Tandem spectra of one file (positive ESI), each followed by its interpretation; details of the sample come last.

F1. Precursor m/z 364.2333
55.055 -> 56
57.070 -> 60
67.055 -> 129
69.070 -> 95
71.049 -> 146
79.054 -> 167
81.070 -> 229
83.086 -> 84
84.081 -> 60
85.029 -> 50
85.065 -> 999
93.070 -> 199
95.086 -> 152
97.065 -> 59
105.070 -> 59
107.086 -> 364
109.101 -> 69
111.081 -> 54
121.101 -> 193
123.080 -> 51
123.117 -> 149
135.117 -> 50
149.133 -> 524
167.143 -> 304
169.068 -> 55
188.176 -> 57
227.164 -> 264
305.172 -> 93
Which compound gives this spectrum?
Best ion formula, uncertain: C17H34NO7+. Confidence 0.63. RT 4.5 min.
Annotated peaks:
- 55.055: C4H7+
- 57.070: C4H9+
- 67.055: C5H7+
- 69.070: C5H9+
- 71.049: C4H7O+
- 79.054: C6H7+
- 81.070: C6H9+
- 83.086: C6H11+
- 85.029: C4H5O2+
- 85.065: C5H9O+
- 93.070: C7H9+
- 95.086: C7H11+
- 97.065: C6H9O+
- 105.070: C8H9+
- 107.086: C8H11+
- 109.101: C8H13+
- 111.081: C7H11O+
- 123.080: C8H11O+
- 123.117: C9H15+
- 135.117: C10H15+
- 149.133: C11H17+
- 167.143: C11H19O+ (loss of C6H15NO6)
- 227.164: C13H23O3+ (loss of C4H11NO4)

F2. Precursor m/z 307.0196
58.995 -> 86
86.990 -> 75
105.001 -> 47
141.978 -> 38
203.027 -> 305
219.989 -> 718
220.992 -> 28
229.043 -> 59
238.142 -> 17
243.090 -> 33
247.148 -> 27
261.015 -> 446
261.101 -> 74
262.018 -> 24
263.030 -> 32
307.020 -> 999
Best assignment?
[M+H]+ of C13H10N2O3S2; best candidate, uncertain: O=C(O)C1CSC(c2csc(-c3ccccc3O)n2)=N1. Class: Carboxylic acids and derivatives. Confidence 0.53. RT 4.5 min.
Annotated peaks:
- 58.995: C2H3S+
- 86.990: C3H3OS+
- 105.001: C3H5O2S+
- 141.978: C5H4NS2+ (loss of C8H7NO3)
- 203.027: C10H7N2OS+ (loss of C3H4O2S)
- 219.989: C10H6NOS2+ (loss of C3H5NO2)
- 229.043: C12H9N2OS+ (loss of CH2O2S)
- 261.015: C12H9N2OS2+ (loss of CH2O2)
- 263.030: C12H11N2OS2+ (loss of CO2)
- 307.020: C13H11N2O3S2+ precursor
Possible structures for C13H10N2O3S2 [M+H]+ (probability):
- O=C(O)C1CSC(c2csc(-c3ccccc3O)n2)=N1 (0.53)
- C=COc1ccc2nc(C3=NC(C(=O)O)CS3)sc2c1 (0.06)
- O=C(O)C1CSC(C=Cc2nc3ccc(O)cc3s2)=N1 (0.03)
- none of these (0.38)

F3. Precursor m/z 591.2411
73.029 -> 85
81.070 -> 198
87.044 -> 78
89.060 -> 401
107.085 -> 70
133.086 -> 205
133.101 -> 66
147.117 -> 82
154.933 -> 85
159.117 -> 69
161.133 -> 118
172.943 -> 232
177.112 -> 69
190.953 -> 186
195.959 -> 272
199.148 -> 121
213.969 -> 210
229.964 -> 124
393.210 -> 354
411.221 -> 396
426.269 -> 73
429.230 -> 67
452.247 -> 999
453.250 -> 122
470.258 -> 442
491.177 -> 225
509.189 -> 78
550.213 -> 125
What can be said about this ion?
By mass alone: 161.133 C12H17+, 159.117 C12H15+, 147.117 C11H15+, 107.085 C8H11+, 89.060 C4H9O2+, 87.044 C4H7O2+, 81.070 C6H9+, 73.029 C3H5O2+. RT 4.5 min.

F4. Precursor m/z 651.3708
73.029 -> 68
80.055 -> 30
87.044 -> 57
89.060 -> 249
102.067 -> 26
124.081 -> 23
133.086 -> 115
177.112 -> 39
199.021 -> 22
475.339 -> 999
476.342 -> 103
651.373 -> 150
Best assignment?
Ion C33H56NaO11+, likely [M+Na]+ of C33H56O11; structure open. Class: Steroids and steroid derivatives. Confidence 0.86. RT 4.5 min.
Annotated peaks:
- 73.029: C3H5O2+
- 87.044: C4H7O2+
- 89.060: C4H9O2+
- 475.339: C27H48NaO5+ (loss of C6H8O6)
- 651.373: C33H56NaO11+ precursor

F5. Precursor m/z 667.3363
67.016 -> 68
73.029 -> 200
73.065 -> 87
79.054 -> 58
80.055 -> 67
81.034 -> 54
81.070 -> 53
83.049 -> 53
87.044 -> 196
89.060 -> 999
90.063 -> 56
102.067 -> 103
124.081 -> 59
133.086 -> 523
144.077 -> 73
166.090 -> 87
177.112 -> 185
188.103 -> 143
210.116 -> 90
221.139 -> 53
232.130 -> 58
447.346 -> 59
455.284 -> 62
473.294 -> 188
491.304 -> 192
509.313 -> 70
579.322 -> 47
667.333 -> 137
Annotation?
Losses from the precursor: C6H8O6 to 491.304. By mass alone: 144.077 C5H10N3O2+, 89.060 C4H9O2+, 87.044 C4H7O2+, 83.049 C5H7O+, 81.070 C6H9+, 81.034 C5H5O+, 79.054 C6H7+, 73.065 C4H9O+, 73.029 C3H5O2+. Ranked ion formulas (unconfirmed): C32H51N4O9S+, score 0.08. RT 4.5 min.

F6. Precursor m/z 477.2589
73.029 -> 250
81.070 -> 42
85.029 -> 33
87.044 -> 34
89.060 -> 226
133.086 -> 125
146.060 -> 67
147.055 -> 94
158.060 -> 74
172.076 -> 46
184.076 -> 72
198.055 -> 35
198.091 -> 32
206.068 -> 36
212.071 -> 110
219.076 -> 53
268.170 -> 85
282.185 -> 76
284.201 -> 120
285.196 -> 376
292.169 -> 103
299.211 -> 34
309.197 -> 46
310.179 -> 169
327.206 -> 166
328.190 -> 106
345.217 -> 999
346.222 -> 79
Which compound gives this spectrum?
Ion C25H37N2O7+, likely [M+H]+ of C25H36N2O7; structure open. Confidence 0.85. RT 4.6 min.
Annotated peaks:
- 73.029: C3H5O2+
- 81.070: C6H9+
- 146.060: C9H8NO+
- 147.055: C8H7N2O+
- 158.060: C10H8NO+
- 172.076: C11H10NO+
- 184.076: C12H10NO+
- 212.071: C13H10NO2+
- 219.076: C11H11N2O3+
- 268.170: C18H22NO+
- 282.185: C19H24NO+ (loss of C6H13NO6)
- 284.201: C19H26NO+ (loss of C6H11NO6)
- 285.196: C18H25N2O+ (loss of C7H12O6)
- 309.197: C20H25N2O+ (loss of C5H12O6)
- 310.179: C20H24NO2+ (loss of C5H13NO5)
- 327.206: C20H27N2O2+ (loss of C5H10O5)
- 328.190: C20H26NO3+ (loss of C5H11NO4)
- 345.217: C20H29N2O3+ (loss of C5H8O4)

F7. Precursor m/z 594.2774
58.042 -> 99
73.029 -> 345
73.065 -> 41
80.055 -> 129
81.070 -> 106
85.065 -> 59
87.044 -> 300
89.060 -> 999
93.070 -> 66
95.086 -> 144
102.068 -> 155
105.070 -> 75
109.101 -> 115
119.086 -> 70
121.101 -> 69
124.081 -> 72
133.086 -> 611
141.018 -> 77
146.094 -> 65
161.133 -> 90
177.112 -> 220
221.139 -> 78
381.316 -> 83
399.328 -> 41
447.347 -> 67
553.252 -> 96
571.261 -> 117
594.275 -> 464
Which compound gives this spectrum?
By mass alone: 161.133 C12H17+, 141.018 C6H5O4+, 119.086 C9H11+, 109.101 C8H13+, 105.070 C8H9+, 95.086 C7H11+, 93.070 C7H9+, 89.060 C4H9O2+, 87.044 C4H7O2+, 85.065 C5H9O+, 81.070 C6H9+, 73.029 C3H5O2+. RT 4.6 min.

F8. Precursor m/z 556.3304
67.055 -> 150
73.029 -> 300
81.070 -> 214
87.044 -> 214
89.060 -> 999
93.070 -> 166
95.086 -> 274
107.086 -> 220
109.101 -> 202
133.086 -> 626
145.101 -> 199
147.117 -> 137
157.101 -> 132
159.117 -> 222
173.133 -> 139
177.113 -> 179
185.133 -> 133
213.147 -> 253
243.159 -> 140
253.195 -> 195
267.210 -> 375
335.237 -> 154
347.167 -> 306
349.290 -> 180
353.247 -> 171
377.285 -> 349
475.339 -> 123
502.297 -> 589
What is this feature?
Best ion formula, uncertain: C29H50NO7S+. Confidence 0.70. RT 4.6 min.
Annotated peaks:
- 67.055: C5H7+
- 73.029: C3H5O2+
- 81.070: C6H9+
- 87.044: C4H7O2+
- 93.070: C7H9+
- 95.086: C7H11+
- 107.086: C8H11+
- 109.101: C8H13+
- 145.101: C11H13+
- 147.117: C11H15+
- 157.101: C12H13+
- 159.117: C12H15+
- 173.133: C13H17+
- 185.133: C14H17+
- 243.159: C13H23O4+
- 253.195: C19H25+
- 267.210: C20H27+
- 377.285: C27H37O+ (loss of C2H13NO6S)
- 502.297: C29H44NO4S+ (loss of 3 H2O)

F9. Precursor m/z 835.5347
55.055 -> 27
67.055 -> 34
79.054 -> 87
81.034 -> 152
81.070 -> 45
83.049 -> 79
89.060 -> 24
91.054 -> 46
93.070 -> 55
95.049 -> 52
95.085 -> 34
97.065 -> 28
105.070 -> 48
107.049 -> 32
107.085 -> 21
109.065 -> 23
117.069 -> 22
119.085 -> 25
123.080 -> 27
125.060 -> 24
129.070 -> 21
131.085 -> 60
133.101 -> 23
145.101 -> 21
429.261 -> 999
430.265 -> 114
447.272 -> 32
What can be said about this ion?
Best ion formula, uncertain: C48H76NaO10+. Confidence 0.63. RT 4.6 min.
Annotated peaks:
- 79.054: C6H7+
- 81.034: C5H5O+
- 81.070: C6H9+
- 83.049: C5H7O+
- 91.054: C7H7+
- 93.070: C7H9+
- 95.049: C6H7O+
- 105.070: C8H9+
- 131.085: C10H11+
- 429.261: C24H38NaO5+

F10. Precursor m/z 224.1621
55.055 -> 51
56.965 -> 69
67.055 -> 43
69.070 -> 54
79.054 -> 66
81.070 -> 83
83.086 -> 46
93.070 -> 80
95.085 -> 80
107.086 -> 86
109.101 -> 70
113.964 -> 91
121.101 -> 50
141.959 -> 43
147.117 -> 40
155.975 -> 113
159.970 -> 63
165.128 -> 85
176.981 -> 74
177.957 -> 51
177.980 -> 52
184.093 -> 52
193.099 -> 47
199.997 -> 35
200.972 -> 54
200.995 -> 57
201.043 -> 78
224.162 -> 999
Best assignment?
Ion C11H23NNaO2+, likely [M+Na]+ of C11H23NO2; structure open. Class: Carboxylic acids and derivatives. This ion alone may not settle the call. Confidence 0.92. RT 4.6 min.
Annotated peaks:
- 55.055: C4H7+ (loss of C7H16NNaO2)
- 67.055: C5H7+ (loss of C6H16NNaO2)
- 69.070: C5H9+ (loss of C6H14NNaO2)
- 79.054: C6H7+ (loss of C5H16NNaO2)
- 81.070: C6H9+ (loss of C5H14NNaO2)
- 83.086: C6H11+ (loss of C5H12NNaO2)
- 93.070: C7H9+ (loss of C4H14NNaO2)
- 95.085: C7H11+ (loss of C4H12NNaO2)
- 107.086: C8H11+ (loss of C3H12NNaO2)
- 109.101: C8H13+ (loss of C3H10NNaO2)
- 147.117: C11H15+ (loss of H8NNaO2)
- 165.128: C11H17O+ (loss of H6NNaO)
- 224.162: C11H23NNaO2+ precursor

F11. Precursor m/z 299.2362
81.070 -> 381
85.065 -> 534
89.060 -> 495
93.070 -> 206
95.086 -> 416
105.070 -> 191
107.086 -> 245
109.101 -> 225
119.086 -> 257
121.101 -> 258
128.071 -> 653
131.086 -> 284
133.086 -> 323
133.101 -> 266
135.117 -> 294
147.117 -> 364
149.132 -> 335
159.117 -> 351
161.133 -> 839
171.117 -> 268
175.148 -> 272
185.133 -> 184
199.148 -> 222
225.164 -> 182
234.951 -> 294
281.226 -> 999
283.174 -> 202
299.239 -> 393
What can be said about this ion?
Best ion formula, uncertain: C21H31O+. Confidence 0.88. RT 4.7 min.
Annotated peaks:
- 81.070: C6H9+
- 85.065: C5H9O+
- 93.070: C7H9+
- 95.086: C7H11+
- 105.070: C8H9+ (loss of C13H22O)
- 107.086: C8H11+ (loss of C13H20O)
- 109.101: C8H13+ (loss of C13H18O)
- 119.086: C9H11+ (loss of C12H20O)
- 131.086: C10H11+ (loss of C11H20O)
- 135.117: C10H15+ (loss of C11H16O)
- 147.117: C11H15+ (loss of C10H16O)
- 149.132: C11H17+ (loss of C10H14O)
- 159.117: C12H15+ (loss of C9H16O)
- 161.133: C12H17+ (loss of C9H14O)
- 171.117: C13H15+ (loss of C8H16O)
- 175.148: C13H19+ (loss of C8H12O)
- 185.133: C14H17+ (loss of C7H14O)
- 199.148: C15H19+ (loss of C6H12O)
- 225.164: C17H21+ (loss of C4H10O)
- 281.226: C21H29+ (loss of H2O)
- 299.239: C21H31O+ precursor
Possible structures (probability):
- 5beta-pregnan-3,20-dione, CC(=O)C1CCC2C3CCC4CC(=O)CCC4(C)C3CCC12C as [M+H-H2O]+ (0.25)
- CC(=O)C1CCC2C3C=CC4=CCCCC4(C)C3CCC12C as [M+H]+ (0.13)
- C=C1CCCCC1=CC=C1CCCC2(C)C(C(C)=O)CCC12 as [M+H]+ (0.08)
- none of these (0.54)

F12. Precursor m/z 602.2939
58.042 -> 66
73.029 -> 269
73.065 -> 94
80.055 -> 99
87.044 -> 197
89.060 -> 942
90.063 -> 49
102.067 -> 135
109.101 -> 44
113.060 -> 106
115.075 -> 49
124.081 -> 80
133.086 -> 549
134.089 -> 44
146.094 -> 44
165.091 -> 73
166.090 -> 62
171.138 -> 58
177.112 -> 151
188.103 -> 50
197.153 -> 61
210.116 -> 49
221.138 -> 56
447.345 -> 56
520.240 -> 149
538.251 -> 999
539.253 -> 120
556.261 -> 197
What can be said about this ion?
By mass alone: 113.060 C6H9O2+, 89.060 C4H9O2+, 87.044 C4H7O2+, 73.065 C4H9O+, 73.029 C3H5O2+. RT 4.7 min.

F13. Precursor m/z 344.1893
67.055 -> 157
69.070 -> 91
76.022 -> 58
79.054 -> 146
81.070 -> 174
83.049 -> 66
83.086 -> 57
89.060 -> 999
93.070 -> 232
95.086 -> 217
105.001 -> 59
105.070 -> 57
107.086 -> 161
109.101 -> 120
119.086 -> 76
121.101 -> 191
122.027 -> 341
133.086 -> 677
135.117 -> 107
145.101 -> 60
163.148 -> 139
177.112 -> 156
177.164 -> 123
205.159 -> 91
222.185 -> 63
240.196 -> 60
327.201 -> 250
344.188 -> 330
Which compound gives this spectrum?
Best ion formula, uncertain: C17H30NO4S+. Confidence 0.63. RT 4.7 min.
Annotated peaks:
- 67.055: C5H7+
- 69.070: C5H9+
- 76.022: C2H6NS+
- 79.054: C6H7+
- 81.070: C6H9+
- 83.049: C5H7O+
- 83.086: C6H11+
- 93.070: C7H9+
- 95.086: C7H11+
- 105.001: C3H5O2S+
- 105.070: C8H9+
- 107.086: C8H11+
- 109.101: C8H13+
- 119.086: C9H11+
- 122.027: C3H8NO2S+
- 135.117: C10H15+
- 145.101: C11H13+ (loss of C6H17NO4S)
- 163.148: C12H19+ (loss of C5H11NO4S)
- 177.164: C13H21+ (loss of C4H9NO4S)
- 205.159: C14H21O+ (loss of C3H9NO3S)
- 222.185: C14H24NO+ (loss of C3H6O3S)
- 240.196: C14H26NO2+ (loss of C3H4O2S)
- 344.188: C17H30NO4S+ precursor

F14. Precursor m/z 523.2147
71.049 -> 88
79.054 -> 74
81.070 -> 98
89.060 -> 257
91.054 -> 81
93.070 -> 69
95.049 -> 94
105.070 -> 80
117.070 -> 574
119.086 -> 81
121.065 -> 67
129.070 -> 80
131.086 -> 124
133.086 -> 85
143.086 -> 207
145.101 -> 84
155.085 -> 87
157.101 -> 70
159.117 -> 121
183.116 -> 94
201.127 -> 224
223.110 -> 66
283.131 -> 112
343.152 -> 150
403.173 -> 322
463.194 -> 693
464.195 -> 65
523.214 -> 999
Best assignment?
Best ion formula, uncertain: C24H36NaO11+. This ion alone may not settle the call. Confidence 0.73. RT 4.7 min.
Annotated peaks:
- 71.049: C4H7O+
- 79.054: C6H7+
- 81.070: C6H9+
- 89.060: C4H9O2+
- 91.054: C7H7+
- 93.070: C7H9+
- 95.049: C6H7O+
- 105.070: C8H9+
- 117.070: C9H9+
- 119.086: C9H11+
- 121.065: C8H9O+
- 129.070: C10H9+
- 131.086: C10H11+
- 143.086: C11H11+
- 145.101: C11H13+
- 155.085: C12H11+
- 157.101: C12H13+
- 159.117: C12H15+
- 183.116: C14H15+
- 201.127: C14H17O+
- 223.110: C14H16NaO+
- 283.131: C16H20NaO3+
- 343.152: C18H24NaO5+ (loss of C6H12O6)
- 403.173: C20H28NaO7+ (loss of C4H8O4)
- 463.194: C22H32NaO9+ (loss of C2H4O2)
- 523.214: C24H36NaO11+ precursor

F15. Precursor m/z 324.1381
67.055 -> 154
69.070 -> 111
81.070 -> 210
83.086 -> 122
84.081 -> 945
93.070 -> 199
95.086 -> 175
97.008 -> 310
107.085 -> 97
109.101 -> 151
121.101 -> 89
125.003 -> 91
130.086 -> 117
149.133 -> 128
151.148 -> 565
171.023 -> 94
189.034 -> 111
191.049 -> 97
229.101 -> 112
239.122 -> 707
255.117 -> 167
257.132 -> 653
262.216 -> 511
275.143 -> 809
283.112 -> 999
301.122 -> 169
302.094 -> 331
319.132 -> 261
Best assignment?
By mass alone: 151.148 C11H19+, 149.133 C11H17+, 130.086 C6H12NO2+, 109.101 C8H13+, 107.085 C8H11+, 95.086 C7H11+, 93.070 C7H9+, 84.081 C5H10N+, 83.086 C6H11+, 81.070 C6H9+, 69.070 C5H9+, 67.055 C5H7+. RT 4.7 min.

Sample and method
Sample origin: Homo sapiens
MS platform: Q Exactive
Study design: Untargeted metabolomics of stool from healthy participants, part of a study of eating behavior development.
Material: stool
Clinical group: healthy
Method: C18 RP-UHPLC, Q Exactive, positive mode
Extract: ethanol-water (9:1)
Study: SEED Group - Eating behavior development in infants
